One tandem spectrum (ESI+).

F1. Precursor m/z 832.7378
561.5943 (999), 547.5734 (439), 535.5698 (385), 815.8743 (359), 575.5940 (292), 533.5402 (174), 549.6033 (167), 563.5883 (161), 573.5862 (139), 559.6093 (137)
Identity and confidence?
Best ion formula, uncertain: C52H98NO6+. This scan alone may not settle the call. RT 27.2 min.

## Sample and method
Organism: Homo sapiens
Acquired on: LTQ Orbitrap Velos
Study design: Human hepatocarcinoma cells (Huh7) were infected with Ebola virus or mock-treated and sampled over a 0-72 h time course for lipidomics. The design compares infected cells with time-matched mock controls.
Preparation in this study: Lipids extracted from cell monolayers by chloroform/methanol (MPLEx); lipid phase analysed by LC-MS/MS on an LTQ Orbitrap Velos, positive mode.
Sample metadata: time: 24 h; material: hepatocarcinoma cell line cells; treatment: mock infection (no virus); extract: chloroform/methanol lipid phase (MPLEx); method: lipidomics LC-MS/MS positive mode, LTQ Orbitrap Velos
Data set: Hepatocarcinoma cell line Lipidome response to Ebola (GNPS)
